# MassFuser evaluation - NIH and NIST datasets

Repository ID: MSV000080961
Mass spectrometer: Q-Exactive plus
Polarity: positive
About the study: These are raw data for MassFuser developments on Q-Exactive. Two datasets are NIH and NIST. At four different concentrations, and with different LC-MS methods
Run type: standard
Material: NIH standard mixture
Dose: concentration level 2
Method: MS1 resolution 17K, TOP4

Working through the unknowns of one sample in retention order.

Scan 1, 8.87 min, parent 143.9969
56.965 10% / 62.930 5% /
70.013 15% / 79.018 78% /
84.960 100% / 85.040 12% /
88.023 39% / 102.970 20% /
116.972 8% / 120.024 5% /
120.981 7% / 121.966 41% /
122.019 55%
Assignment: Low-mass fragments fit 79.018 C5H3O+.

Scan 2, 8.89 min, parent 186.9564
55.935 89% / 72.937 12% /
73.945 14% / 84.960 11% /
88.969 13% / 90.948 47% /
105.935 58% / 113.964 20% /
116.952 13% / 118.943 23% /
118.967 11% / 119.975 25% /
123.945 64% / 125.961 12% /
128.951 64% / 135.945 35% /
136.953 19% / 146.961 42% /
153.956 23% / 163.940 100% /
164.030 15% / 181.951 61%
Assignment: Reads as inorganic or metal-containing ion.

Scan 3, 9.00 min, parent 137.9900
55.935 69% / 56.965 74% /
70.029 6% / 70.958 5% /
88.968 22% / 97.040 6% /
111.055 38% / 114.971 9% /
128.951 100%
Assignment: Reads as inorganic or metal-containing ion.

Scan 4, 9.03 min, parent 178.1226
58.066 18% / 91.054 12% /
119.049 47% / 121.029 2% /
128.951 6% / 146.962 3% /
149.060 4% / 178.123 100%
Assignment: [M]+ of C11H16NO, probably trimethyl(phenacyl)azanium, C[N+](C)(C)CC(=O)c1ccccc1. A better scan would help confirm this.
Annotated peaks: m/z 178.123 C11H16NO+ precursor | m/z 119.049 C8H7O+ (piece *CC(=O)c1ccccc1) | m/z 91.054 C7H7+ (C4H9NO lost) | m/z 58.066 C3H8N+ dimethyliminium
Chance of each structure for C11H16NO [M]+: trimethyl(phenacyl)azanium, C[N+](C)(C)CC(=O)c1ccccc1 (72%) | not listed (28%)

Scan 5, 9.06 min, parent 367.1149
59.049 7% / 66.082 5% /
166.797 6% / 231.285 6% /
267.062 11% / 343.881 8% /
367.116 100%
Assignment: Ion formula probably C19H20NaO6+.

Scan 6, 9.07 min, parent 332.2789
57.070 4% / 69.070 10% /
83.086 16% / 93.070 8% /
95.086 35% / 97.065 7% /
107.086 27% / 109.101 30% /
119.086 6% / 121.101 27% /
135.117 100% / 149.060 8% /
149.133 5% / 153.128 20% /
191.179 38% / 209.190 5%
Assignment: Likely formula C18H34O4 ([M+NH4]+, ion C18H38NO4+).
Annotated peaks: m/z 153.128 C10H17O+ | m/z 149.133 C11H17+ | m/z 135.117 C10H15+ | m/z 121.101 C9H13+ | m/z 119.086 C9H11+ | m/z 109.101 C8H13+ | m/z 107.086 C8H11+ | m/z 97.065 C6H9O+ | m/z 95.086 C7H11+ | m/z 93.070 C7H9+ | m/z 83.086 C6H11+ | m/z 69.070 C5H9+ | m/z 57.070 C4H9+
Chance of each structure for C18H34O4 [M+NH4]+: CC(C)CC(C)(C#CC(C)(CC(C)C)OCCO)OCCO (29%) | not listed (71%)

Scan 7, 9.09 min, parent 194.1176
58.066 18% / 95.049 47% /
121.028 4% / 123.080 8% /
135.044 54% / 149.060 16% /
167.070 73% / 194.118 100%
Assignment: Likely formula C11H15NO2 ([M+H]+, ion C11H16NO2+).
Annotated peaks: m/z 194.118 C11H16NO2+ precursor | m/z 149.060 C9H9O2+ (C2H7N lost) | m/z 135.044 C8H7O2+ (C3H9N lost) | m/z 123.080 C8H11O+ (C3H5NO lost) | m/z 121.028 C7H5O2+ (C4H11N lost) | m/z 95.049 C6H7O+ (C5H9NO lost) | m/z 58.066 C3H8N+

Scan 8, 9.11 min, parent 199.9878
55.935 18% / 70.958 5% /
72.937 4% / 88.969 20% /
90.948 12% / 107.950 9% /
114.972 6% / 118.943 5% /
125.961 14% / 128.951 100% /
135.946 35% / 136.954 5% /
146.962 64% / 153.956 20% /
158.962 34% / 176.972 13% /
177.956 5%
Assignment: Reads as inorganic or metal-containing ion.

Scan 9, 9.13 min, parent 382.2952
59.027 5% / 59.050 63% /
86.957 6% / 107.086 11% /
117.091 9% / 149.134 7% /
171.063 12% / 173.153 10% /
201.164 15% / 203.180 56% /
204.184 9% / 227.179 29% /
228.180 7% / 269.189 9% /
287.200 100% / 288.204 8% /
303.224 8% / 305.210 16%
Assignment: Likely formula C22H36O4 ([M+NH4]+, ion C22H40NO4+).
Annotated peaks: m/z 305.210 C19H29O3+ (C3H11NO lost) | m/z 287.200 C19H27O2+ (C3H13NO2 lost) | m/z 269.189 C19H25O+ | m/z 203.180 C15H23+ | m/z 201.164 C15H21+ | m/z 173.153 C10H21O2+ | m/z 117.091 C6H13O2+ | m/z 107.086 C8H11+ | m/z 59.050 C3H7O+

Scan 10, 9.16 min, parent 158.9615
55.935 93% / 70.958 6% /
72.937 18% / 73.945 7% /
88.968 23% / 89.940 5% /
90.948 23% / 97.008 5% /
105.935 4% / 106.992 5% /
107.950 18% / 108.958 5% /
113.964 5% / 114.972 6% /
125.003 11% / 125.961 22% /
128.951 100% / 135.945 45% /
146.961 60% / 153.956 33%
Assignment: Reads as inorganic or metal-containing ion.

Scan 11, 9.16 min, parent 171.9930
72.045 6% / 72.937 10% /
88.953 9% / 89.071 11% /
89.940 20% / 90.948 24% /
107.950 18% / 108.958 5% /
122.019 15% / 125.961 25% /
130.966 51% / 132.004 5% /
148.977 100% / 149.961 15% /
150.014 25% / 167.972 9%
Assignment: Reads as inorganic or metal-containing ion.

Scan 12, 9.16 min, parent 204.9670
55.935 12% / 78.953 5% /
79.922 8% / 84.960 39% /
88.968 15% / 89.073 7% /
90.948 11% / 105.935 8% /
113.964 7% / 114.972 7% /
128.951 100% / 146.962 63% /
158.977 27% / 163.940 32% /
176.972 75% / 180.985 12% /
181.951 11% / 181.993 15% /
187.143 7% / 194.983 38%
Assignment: Reads as inorganic or metal-containing ion.

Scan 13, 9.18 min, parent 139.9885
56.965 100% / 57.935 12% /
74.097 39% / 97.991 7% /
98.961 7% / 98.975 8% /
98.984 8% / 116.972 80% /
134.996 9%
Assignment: Reads as inorganic or metal-containing ion.

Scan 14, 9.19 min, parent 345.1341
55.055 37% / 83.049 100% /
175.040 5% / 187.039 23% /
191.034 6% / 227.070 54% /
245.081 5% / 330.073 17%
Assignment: Tentatively Lasepitin, CC=C(C)C(=O)OC1c2c(ccc3ccc(=O)oc23)OC(C)(C)C1O or a related isomer (C19H20O6, [M+H]+). Likely class: Coumarins and derivatives.
Annotated peaks: m/z 245.081 C14H13O4+ | m/z 227.070 C14H11O3+ | m/z 191.034 C10H7O4+ | m/z 187.039 C11H7O3+ | m/z 175.040 C10H7O3+ | m/z 83.049 C5H7O+ | m/z 55.055 C4H7+
Chance of each structure for C19H20O6 [M+H]+: Isolaserpitin, CC=C(C)C(=O)OC1C(O)c2c(ccc3ccc(=O)oc23)OC1(C)C (24%) | Lasepitin, CC=C(C)C(=O)OC1c2c(ccc3ccc(=O)oc23)OC(C)(C)C1O (6%) | CC=C(C)C(=O)OC1c2c(ccc3ccc(=O)oc23)OC1C(C)(C)O (6%) | CC(C)=CC(=O)OC1C(O)c2c(ccc3ccc(=O)oc23)OC1(C)C (4%) | not listed (60%)

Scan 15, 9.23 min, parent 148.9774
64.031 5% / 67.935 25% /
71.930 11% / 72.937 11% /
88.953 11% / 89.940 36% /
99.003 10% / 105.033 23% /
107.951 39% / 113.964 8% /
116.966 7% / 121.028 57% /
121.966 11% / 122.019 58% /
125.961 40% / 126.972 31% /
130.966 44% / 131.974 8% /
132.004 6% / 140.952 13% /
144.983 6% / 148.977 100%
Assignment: Reads as inorganic or metal-containing ion.

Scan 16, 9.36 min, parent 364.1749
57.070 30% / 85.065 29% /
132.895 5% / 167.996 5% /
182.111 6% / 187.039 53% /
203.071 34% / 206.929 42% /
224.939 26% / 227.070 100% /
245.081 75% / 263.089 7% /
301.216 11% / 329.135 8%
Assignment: Likely formula C19H22O6 ([M+NH4]+, ion C19H26NO6+). Likely class: Coumarins and derivatives.
Annotated peaks: m/z 245.081 C14H13O4+ | m/z 203.071 C12H11O3+ | m/z 187.039 C11H7O3+ | m/z 85.065 C5H9O+ | m/z 57.070 C4H9+
Chance of each structure for C19H22O6 [M+NH4]+: CC(C)CC(=O)OC1C(O)c2c(ccc3ccc(=O)oc23)OC1(C)C (48%) | CC(C)CC(=O)OC1c2c(ccc3ccc(=O)oc23)OC(C)(C)C1O (9%) | not listed (43%)

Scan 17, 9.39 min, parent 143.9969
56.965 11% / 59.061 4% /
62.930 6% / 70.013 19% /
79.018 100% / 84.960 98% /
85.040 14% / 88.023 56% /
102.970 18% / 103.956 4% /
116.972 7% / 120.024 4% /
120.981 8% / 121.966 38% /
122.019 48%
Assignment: Low-mass fragments fit 79.018 C5H3O+.

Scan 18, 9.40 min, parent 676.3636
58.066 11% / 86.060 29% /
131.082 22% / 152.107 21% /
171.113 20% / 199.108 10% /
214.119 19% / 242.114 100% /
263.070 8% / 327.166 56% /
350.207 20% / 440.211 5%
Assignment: Low-mass fragments fit 86.060 C4H8NO+, 58.066 C3H8N+.

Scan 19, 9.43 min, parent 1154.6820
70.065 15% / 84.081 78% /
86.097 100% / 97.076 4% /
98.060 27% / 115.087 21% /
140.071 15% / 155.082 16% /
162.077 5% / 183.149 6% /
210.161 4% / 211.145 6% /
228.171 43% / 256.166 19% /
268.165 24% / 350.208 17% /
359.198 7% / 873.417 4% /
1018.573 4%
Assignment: Tentatively CCC(C)C1NC(=O)C(CCC(N)=O)N(C)C(=O)C(C(C)C)N(C)C(=O)CNC(=O)C2CCCN2C(=O)C(Cc2ccccc2)NC(=O)C(C(C)CC)OC(=O)C(CCC(=O)O)N(C)C(=O)C(C(C)C)NC(=O)C2CCCCN2C1=O or a related isomer (C57H88N10O14, [M+NH4]+).
Annotated peaks: m/z 268.165 C13H22N3O3+ | m/z 256.166 C12H22N3O3+ | m/z 228.171 C11H22N3O2+ | m/z 211.145 C11H19N2O2+ | m/z 183.149 C10H19N2O+ | m/z 155.082 C7H11N2O2+ | m/z 140.071 C7H10NO2+ | m/z 115.087 C5H11N2O+ | m/z 98.060 C5H8NO+ | m/z 97.076 C5H9N2+ | m/z 86.097 C5H12N+ | m/z 84.081 C5H10N+ | m/z 70.065 C4H8N+
Chance of each structure for C57H88N10O14 [M+NH4]+: CCC(C)C1NC(=O)C(CCC(N)=O)N(C)C(=O)C(C(C)C)N(C)C(=O)CNC(=O)C2CCCN2C(=O)C(Cc2ccccc2)NC(=O)C(C(C)CC)OC(=O)C(CCC(=O)O)N(C)C(=O)C(C(C)C)NC(=O)C2CCCCN2C1=O (62%) | not listed (38%)

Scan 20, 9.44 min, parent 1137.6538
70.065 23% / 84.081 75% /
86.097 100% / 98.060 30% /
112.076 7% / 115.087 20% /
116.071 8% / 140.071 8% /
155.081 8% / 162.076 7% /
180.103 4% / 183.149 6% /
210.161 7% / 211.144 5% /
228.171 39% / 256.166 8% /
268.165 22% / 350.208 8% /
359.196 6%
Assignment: Tentatively CCC(C)C1NC(=O)C(CCC(N)=O)N(C)C(=O)C(C(C)C)N(C)C(=O)CNC(=O)C2CCCN2C(=O)C(Cc2ccccc2)NC(=O)C(C(C)CC)OC(=O)C(CCC(=O)O)N(C)C(=O)C(C(C)C)NC(=O)C2CCCCN2C1=O or a related isomer (C57H88N10O14, [M+H]+).
Annotated peaks: m/z 268.165 C13H22N3O3+ | m/z 256.166 C12H22N3O3+ | m/z 228.171 C11H22N3O2+ | m/z 211.144 C11H19N2O2+ | m/z 210.161 C11H20N3O+ | m/z 183.149 C10H19N2O+ | m/z 180.103 C10H14NO2+ | m/z 162.076 C6H12NO4+ | m/z 155.081 C7H11N2O2+ | m/z 140.071 C7H10NO2+ | m/z 116.071 C5H10NO2+ | m/z 115.087 C5H11N2O+ | m/z 112.076 C6H10NO+ | m/z 98.060 C5H8NO+ | m/z 86.097 C5H12N+ | m/z 84.081 C5H10N+ | m/z 70.065 C4H8N+
Chance of each structure for C57H88N10O14 [M+H]+: CCC(C)C1NC(=O)C(CCC(N)=O)N(C)C(=O)C(C(C)C)N(C)C(=O)CNC(=O)C2CCCN2C(=O)C(Cc2ccccc2)NC(=O)C(C(C)CC)OC(=O)C(CCC(=O)O)N(C)C(=O)C(C(C)C)NC(=O)C2CCCCN2C1=O (63%) | not listed (37%)

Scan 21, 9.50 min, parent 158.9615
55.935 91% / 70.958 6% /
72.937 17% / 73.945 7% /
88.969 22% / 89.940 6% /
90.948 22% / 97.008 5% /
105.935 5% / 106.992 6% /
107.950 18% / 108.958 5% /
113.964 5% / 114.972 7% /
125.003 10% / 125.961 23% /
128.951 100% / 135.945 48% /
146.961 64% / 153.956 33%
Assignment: Reads as inorganic or metal-containing ion.

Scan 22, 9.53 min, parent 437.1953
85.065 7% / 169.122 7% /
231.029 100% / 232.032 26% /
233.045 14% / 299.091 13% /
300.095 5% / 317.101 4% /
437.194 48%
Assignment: Low-mass fragments fit 85.065 C5H9O+. Formula candidates: C18H33N2O8S+ (95% of fragment height).
